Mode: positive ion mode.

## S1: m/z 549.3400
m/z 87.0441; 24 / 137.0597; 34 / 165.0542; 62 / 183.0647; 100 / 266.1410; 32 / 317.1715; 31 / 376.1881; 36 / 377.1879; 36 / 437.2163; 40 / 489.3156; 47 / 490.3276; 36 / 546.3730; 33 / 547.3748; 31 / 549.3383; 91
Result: Precursor loses C2H4O2 to 489.3156. By mass alone: 87.0441 C4H7O2+. Formula: undetermined. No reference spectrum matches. tR 576 s.

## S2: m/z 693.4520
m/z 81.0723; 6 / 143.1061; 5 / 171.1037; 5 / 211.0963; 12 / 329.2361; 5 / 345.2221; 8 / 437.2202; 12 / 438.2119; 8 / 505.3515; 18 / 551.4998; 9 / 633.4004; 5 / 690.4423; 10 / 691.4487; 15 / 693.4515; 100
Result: Formula: undetermined. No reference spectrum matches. tR 580 s.

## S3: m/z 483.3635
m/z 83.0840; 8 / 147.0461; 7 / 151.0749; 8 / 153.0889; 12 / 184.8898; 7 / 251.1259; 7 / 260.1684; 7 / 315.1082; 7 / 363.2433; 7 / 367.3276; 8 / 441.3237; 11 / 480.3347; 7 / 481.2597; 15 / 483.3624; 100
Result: Best ion formula, uncertain: C26H52NaO6+. This ion alone may not settle the call. tR 581 s.

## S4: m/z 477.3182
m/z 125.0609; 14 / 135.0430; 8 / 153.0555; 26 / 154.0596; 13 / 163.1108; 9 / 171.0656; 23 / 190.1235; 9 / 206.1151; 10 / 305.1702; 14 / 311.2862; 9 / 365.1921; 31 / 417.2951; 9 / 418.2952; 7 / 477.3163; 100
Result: Precursor loses C2H4O2 to 417.2951. Formula: undetermined. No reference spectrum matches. tR 583 s.

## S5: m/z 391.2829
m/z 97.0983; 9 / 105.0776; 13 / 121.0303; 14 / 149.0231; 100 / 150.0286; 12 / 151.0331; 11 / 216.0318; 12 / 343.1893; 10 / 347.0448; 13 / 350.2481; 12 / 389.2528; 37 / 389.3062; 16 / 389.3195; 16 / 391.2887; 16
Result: Best ion formula, uncertain: C24H39O4+. Much of the strong signal is not assigned to this ion. tR 606 s.

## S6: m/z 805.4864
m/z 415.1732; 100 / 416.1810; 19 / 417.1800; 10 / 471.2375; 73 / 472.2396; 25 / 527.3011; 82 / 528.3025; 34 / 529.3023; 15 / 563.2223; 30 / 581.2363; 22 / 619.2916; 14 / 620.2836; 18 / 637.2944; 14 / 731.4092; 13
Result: Formula: undetermined. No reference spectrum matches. tR 608 s.

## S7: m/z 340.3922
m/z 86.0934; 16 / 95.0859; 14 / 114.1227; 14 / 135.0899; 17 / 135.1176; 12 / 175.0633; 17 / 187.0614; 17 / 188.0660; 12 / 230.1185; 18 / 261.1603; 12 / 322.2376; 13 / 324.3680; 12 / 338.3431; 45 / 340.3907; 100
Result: By mass alone: 135.1176 C10H15+, 95.0859 C7H11+. Formula: undetermined. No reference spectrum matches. tR 623 s.

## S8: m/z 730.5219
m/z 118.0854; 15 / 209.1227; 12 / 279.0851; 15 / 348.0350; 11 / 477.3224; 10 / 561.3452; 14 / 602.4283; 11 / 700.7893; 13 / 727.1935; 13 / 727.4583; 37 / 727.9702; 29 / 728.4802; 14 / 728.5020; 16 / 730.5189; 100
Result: By mass alone: 118.0854 C5H12NO2+. Formula: undetermined. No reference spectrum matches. tR 626 s.

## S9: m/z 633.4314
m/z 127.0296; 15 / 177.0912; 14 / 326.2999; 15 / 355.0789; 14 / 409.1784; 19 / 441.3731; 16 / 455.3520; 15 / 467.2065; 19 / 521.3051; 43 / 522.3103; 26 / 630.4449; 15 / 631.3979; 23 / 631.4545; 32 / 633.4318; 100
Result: Formula: undetermined. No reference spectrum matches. tR 634 s.

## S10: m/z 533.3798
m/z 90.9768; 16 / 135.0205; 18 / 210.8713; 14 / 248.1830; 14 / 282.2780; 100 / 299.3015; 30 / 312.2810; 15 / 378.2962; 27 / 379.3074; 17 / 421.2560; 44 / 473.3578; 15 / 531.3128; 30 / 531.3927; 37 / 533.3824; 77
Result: Precursor loses C2H4O2 to 473.3578. Formula: undetermined. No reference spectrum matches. tR 640 s.

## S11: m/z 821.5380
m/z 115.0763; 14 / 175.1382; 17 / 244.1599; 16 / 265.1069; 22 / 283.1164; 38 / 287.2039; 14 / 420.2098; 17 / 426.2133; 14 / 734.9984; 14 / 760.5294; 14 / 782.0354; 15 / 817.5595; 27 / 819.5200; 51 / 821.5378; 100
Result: By mass alone: 115.0763 C6H11O2+. Formula: undetermined. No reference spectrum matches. tR 647 s.

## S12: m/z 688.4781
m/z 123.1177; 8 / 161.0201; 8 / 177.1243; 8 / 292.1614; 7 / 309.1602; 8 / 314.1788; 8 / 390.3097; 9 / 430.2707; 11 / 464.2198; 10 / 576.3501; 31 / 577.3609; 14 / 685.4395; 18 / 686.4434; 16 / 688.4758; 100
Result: By mass alone: 123.1177 C9H15+. Formula: undetermined. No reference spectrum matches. tR 656 s.

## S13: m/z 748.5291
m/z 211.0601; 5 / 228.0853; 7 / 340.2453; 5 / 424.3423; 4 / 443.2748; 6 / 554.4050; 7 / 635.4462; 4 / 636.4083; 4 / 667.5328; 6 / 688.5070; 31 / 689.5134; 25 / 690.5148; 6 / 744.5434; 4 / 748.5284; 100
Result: Best ion formula, uncertain: C41H75NNaO9+. This ion alone may not settle the call. Confidence 0.57. tR 659 s.
Assigned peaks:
  211.0601 = C10H11O5+
  424.3423 = C25H46NO4+
  443.2748 = C25H40NaO5+
  636.4083 = C33H59NNaO9+
  688.5070 = C39H71NNaO7+
  748.5284 = precursor

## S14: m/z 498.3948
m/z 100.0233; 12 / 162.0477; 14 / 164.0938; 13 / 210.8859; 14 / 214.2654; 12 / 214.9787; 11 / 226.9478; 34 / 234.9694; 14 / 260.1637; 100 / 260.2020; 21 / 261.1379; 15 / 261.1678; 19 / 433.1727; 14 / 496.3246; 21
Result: Best ion formula, uncertain: C32H52NO3+. Much of the strong signal is not assigned to this ion. tR 694 s.

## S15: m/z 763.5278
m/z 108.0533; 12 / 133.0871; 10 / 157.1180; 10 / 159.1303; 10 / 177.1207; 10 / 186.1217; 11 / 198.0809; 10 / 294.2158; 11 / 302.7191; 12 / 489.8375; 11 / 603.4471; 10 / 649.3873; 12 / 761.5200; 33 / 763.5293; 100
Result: Formula: undetermined. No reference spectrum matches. tR 700 s.

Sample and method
Organism: Pseudomonas aeruginosa
Mass spectrometer: maXis
Preparation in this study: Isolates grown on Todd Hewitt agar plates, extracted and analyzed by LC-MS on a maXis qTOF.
Study design: Clinical bacterial isolates from cystic fibrosis patients were grown on Todd Hewitt agar and profiled by LC-MS. Runs include isolates of several species plus blanks and mixed controls.
Run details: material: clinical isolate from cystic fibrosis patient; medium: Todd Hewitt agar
Title: CF Strains Todd Hewitt Agar
Accession: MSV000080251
